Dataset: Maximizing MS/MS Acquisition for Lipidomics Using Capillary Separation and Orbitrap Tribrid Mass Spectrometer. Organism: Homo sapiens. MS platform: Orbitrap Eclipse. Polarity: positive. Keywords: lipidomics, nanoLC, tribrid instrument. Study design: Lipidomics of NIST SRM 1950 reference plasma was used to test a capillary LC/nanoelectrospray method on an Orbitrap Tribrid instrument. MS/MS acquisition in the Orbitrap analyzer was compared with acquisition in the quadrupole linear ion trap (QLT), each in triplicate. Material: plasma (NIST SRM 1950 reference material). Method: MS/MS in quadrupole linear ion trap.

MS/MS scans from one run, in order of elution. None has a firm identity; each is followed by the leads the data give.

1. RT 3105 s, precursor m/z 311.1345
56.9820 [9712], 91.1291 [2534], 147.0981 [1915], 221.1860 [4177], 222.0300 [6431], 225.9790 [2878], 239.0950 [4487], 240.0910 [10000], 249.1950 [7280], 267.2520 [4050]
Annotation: Reads as siloxane background ion. A better scan would help confirm this. Estimated probability 0.93.

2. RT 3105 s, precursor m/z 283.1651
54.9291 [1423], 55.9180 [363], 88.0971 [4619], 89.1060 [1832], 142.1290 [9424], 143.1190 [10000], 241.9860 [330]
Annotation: Best ion formula, uncertain: C14H23N2O4+. A better scan would help confirm this. Some main peaks are unassigned, so the spectrum may be mixed.

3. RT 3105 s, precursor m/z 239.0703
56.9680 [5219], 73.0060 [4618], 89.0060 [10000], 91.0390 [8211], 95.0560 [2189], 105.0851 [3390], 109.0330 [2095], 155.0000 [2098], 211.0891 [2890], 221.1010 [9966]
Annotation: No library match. Formula: undetermined.

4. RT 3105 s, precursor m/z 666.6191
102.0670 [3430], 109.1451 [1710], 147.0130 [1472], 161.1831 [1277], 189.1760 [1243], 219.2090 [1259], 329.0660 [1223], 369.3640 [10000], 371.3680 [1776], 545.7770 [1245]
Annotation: The ion is C45H80NO2+. A better scan would help confirm this. Some main peaks are unassigned, so the spectrum may be mixed.

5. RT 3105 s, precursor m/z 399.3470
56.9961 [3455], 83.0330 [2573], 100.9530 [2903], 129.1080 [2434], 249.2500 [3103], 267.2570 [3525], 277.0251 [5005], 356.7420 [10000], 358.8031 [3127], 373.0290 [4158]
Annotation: Best ion formula, uncertain: C24H47O4+. A better scan would help confirm this. Some main peaks are unassigned, so the spectrum may be mixed.

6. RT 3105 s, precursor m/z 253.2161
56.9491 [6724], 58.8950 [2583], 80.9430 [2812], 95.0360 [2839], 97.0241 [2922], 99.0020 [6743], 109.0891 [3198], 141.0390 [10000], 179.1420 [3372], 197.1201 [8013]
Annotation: Best ion formula, uncertain: C16H29O2+. Some main peaks are unassigned, so the spectrum may be mixed.

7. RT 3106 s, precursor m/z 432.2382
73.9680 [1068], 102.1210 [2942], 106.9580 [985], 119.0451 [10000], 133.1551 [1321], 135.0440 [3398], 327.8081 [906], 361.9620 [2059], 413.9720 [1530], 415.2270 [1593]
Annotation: Best ion formula, uncertain: C24H34NO6+. Some main peaks are unassigned, so the spectrum may be mixed.

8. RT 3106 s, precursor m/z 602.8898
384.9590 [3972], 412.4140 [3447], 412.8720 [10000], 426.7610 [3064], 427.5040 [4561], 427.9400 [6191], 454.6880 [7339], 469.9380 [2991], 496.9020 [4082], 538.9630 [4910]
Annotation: Reads as inorganic or metal-containing ion. Estimated probability 0.65.

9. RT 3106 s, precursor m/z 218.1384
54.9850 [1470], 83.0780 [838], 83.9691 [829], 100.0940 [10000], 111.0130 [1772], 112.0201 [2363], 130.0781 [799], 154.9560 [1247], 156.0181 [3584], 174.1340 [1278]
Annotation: Best ion formula, uncertain: C10H20NO4+. Some main peaks are unassigned, so the spectrum may be mixed.

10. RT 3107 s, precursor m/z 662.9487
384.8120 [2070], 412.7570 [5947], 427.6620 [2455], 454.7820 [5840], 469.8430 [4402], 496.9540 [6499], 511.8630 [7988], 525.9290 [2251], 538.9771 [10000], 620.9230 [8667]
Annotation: Reads as inorganic or metal-containing ion. Estimated probability 0.65.

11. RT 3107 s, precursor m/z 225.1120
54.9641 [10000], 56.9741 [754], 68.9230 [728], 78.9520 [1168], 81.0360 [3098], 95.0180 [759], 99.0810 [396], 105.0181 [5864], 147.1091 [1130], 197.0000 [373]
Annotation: The ion is C12H17O4+. A better scan would help confirm this.

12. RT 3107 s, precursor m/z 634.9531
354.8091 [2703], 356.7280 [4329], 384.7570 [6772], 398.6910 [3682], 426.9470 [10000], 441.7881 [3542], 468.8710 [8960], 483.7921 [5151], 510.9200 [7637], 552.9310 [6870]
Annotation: Reads as inorganic or metal-containing ion. Estimated probability 0.65.

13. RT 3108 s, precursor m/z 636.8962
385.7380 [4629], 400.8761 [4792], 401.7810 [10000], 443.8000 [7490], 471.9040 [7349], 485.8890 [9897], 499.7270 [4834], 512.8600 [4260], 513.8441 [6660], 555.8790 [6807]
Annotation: Reads as inorganic or metal-containing ion. Estimated probability 0.65.

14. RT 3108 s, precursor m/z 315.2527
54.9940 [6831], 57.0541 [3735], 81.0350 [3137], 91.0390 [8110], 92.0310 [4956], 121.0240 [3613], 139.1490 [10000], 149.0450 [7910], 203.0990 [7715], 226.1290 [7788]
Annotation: Best ion formula, uncertain: C18H35O4+. Some main peaks are unassigned, so the spectrum may be mixed.

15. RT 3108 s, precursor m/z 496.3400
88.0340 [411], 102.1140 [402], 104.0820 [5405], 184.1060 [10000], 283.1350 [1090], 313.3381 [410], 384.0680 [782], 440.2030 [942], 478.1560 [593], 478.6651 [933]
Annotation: Best ion formula, uncertain: C24H51NO7P+. A better scan would help confirm this. Some main peaks are unassigned, so the spectrum may be mixed.

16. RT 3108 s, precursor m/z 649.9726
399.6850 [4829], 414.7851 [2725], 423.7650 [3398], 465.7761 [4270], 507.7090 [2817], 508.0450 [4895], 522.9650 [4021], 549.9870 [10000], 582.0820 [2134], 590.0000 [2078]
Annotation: Reads as inorganic or metal-containing ion. Estimated probability 0.65.

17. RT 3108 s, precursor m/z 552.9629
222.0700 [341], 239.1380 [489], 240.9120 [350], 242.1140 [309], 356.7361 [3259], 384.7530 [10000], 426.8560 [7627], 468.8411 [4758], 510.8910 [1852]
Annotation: Reads as inorganic or metal-containing ion. A better scan would help confirm this. Estimated probability 0.78.

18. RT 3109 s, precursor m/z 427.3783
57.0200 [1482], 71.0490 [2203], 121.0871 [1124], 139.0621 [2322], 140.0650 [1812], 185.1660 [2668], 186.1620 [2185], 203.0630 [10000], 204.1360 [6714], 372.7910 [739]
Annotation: The ion is C26H51O4+. A better scan would help confirm this. Some main peaks are unassigned, so the spectrum may be mixed.

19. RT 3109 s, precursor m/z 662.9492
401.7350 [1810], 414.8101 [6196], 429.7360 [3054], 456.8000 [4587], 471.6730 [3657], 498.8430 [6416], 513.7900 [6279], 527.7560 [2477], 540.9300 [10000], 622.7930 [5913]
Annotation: Reads as inorganic or metal-containing ion. Estimated probability 0.65.

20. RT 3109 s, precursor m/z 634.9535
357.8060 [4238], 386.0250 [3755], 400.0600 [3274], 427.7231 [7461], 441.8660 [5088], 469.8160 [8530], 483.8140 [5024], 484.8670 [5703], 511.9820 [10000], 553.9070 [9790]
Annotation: Reads as inorganic or metal-containing ion. Estimated probability 0.65.

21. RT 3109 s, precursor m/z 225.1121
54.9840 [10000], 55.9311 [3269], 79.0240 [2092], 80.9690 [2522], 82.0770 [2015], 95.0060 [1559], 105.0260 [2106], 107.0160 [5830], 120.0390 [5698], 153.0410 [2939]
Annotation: The ion is C12H17O4+. A better scan would help confirm this. Some main peaks are unassigned, so the spectrum may be mixed.

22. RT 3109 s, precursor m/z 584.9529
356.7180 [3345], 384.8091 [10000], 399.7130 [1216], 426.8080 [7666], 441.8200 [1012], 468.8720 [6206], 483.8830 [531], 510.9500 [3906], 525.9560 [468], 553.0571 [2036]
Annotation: Reads as inorganic or metal-containing ion. Estimated probability 0.65.

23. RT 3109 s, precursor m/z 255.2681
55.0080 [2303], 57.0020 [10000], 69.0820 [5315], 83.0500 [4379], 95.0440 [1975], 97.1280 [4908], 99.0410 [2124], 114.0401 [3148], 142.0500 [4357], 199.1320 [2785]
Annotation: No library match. Formula: undetermined.

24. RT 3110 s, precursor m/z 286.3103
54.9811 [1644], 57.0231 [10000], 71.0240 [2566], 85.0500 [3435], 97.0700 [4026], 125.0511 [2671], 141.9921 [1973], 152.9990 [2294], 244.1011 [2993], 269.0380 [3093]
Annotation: Best ion formula, uncertain: C18H40NO+. Some main peaks are unassigned, so the spectrum may be mixed.

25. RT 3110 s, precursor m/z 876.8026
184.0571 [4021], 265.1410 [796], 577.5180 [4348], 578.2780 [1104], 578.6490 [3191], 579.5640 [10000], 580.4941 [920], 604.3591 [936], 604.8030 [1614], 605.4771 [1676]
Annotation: Best ion formula, uncertain: C55H106NO6+.

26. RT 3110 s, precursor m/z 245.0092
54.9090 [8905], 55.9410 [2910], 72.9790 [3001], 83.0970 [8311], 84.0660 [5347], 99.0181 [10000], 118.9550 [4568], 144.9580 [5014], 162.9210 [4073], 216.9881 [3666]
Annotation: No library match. Formula: undetermined.

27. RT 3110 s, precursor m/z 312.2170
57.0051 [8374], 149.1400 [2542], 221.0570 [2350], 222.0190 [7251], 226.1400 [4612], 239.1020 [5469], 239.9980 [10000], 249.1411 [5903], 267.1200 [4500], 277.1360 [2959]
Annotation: Best ion formula, uncertain: C17H30NO4+. Some main peaks are unassigned, so the spectrum may be mixed.

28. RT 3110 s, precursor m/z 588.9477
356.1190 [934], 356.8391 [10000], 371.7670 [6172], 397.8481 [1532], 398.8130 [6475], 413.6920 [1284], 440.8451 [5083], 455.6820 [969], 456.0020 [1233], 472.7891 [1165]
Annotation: Reads as inorganic or metal-containing ion. Estimated probability 0.65.

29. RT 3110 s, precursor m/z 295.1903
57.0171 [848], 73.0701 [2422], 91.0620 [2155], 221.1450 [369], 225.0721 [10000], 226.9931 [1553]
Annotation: Reads as siloxane background ion. A better scan would help confirm this. Estimated probability 0.93.

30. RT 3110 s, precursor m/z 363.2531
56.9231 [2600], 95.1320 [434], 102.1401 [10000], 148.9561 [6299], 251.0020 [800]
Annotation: The ion is C22H35O4+. A better scan would help confirm this. Some main peaks are unassigned, so the spectrum may be mixed.
